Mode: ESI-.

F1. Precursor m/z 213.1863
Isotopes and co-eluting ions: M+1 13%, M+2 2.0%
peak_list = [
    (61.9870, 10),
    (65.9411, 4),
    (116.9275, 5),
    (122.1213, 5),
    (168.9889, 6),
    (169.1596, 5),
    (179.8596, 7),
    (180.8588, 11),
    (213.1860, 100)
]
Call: Tentative composition C13H25O2-. A better scan would help confirm this. Observed at 7.8 min. Energy setting: 24.

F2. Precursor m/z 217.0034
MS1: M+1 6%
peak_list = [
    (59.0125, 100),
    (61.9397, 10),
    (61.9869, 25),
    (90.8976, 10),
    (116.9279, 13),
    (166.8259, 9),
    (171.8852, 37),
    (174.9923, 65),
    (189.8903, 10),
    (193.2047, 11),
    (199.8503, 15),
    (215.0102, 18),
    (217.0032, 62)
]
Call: Mass differences fit C2H2O to 174.9923. Observed at 7.8 min. Energy setting: 24.

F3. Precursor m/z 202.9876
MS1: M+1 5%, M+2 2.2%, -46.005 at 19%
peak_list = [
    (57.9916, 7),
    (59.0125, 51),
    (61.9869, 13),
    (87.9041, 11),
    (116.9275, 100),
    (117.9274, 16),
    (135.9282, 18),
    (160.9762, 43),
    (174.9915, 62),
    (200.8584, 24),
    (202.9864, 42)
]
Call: Mass differences fit C2H2O to 160.9762. Observed at 7.8 min. Energy setting: 24.

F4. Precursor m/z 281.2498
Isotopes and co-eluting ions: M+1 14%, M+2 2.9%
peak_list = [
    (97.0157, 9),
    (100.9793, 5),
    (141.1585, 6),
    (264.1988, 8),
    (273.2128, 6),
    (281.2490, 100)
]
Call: Tentative composition C18H33O2-. A better scan would help confirm this. Observed at 7.8 min. Energy setting: 24.

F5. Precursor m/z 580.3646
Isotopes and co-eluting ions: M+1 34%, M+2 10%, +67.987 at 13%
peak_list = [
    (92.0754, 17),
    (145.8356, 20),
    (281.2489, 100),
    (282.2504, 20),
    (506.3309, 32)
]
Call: Tentative composition C28H55NO9P-. Class: Glycerophospholipids. A better scan would help confirm this. Observed at 7.9 min. Energy setting: 24.

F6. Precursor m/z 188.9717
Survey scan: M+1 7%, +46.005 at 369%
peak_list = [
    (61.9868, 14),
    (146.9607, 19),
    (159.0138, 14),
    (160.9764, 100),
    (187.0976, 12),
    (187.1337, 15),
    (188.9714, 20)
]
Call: Mass differences fit CO to 160.9764, C2H2O to 146.9607. Observed at 7.9 min. Energy setting: 24.

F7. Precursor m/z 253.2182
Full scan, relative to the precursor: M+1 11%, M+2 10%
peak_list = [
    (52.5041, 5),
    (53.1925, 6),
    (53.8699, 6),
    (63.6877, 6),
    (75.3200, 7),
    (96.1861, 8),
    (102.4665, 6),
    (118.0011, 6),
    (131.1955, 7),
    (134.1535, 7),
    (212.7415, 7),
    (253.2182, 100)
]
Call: Tentative composition C16H29O2-. A better scan would help confirm this. Observed at 7.9 min. Energy setting: 24.

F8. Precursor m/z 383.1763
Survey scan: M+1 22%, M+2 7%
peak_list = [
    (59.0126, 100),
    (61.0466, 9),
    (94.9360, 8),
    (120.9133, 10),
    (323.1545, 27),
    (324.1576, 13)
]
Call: Mass differences fit C2H4O2 to 323.1545. Observed at 7.9 min. Energy setting: 24.

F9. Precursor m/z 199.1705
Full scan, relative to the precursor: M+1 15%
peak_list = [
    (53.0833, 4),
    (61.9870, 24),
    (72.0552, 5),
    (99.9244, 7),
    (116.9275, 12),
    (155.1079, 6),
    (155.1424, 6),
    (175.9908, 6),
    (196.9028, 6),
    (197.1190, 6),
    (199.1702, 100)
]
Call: Ion formula C12H23O2-; adduct and structure open. Observed at 7.9 min. Energy setting: 24.

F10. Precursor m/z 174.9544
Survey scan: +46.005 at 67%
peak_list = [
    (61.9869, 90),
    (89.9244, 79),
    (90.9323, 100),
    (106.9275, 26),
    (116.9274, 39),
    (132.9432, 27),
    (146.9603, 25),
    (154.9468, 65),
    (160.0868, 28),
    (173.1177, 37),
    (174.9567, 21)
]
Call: Likely inorganic or metal-containing ion. Observed at 8.0 min. Energy setting: 24.

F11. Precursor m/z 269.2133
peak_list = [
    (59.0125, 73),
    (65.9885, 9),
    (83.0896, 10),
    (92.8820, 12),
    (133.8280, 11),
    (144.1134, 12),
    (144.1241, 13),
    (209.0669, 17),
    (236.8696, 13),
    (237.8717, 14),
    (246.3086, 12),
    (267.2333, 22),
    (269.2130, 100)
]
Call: No annotation. The spectrum may be mixed. Observed at 8.0 min. Energy setting: 24.

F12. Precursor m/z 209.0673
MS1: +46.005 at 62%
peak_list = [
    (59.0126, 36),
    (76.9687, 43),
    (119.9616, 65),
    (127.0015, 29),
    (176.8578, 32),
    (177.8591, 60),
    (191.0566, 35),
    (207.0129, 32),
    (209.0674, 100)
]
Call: Likely inorganic or metal-containing ion. A better scan would help confirm this. Observed at 8.0 min. Energy setting: 24.

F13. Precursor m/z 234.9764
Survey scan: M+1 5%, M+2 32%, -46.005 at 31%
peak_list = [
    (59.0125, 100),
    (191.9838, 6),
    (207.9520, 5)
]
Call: Ranked ion formulas (unconfirmed): C6H4ClN2O6- (66% of fragment height). Observed at 8.0 min. Energy setting: 24.

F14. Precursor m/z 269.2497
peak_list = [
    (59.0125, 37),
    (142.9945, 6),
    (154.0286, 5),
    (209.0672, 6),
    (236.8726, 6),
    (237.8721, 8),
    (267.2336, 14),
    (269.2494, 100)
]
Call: Ion C17H33O2-, likely [M-H]- of C17H34O2; structure open. The spectrum may be mixed. Observed at 8.0 min. Energy setting: 24.

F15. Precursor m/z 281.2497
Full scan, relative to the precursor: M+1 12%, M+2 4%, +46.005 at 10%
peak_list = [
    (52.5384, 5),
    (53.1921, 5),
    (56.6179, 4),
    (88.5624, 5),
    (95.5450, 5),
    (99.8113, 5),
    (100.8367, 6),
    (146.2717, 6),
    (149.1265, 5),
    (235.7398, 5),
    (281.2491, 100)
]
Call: Tentative composition C18H33O2-. A better scan would help confirm this. Observed at 8.0 min. Energy setting: 24.

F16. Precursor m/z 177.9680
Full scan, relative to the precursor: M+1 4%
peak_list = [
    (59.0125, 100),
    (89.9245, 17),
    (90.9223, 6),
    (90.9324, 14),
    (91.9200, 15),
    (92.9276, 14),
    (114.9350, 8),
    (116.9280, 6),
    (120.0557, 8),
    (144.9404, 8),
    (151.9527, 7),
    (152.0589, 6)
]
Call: Likely inorganic or metal-containing ion. Observed at 8.0 min. Energy setting: 24.

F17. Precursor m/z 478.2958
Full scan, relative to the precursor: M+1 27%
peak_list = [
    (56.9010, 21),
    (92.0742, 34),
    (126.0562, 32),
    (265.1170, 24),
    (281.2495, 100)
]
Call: A weak lead: LPE 18:1, C23H46NO7P, [M-H]-. A better scan would help confirm this. Observed at 8.1 min. Energy setting: 24.

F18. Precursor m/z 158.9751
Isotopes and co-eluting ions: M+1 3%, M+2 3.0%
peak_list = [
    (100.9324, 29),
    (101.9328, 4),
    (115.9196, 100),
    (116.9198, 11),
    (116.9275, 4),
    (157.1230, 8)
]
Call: Likely inorganic or metal-containing ion. Observed at 8.1 min. Energy setting: 24.

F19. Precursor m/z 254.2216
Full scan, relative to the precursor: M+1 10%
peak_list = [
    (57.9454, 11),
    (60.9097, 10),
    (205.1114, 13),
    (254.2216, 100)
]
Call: Tentative composition C16H29O2-. What was isolated is the M+1 isotope of that ion. Observed at 8.1 min. Energy setting: 24.

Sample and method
Source: Homo sapiens
Mass spectrometer: Thermo Q Exactive Orbitrap
Run details: strain: K562; material: cultured cells; genotype: IFITM3 overexpression; chromatography: Reversed phase; ACQUITY UPLC HSS T3 (150 x 2.1mm,1.8um); group: K562 Oe-IFITM3
Study: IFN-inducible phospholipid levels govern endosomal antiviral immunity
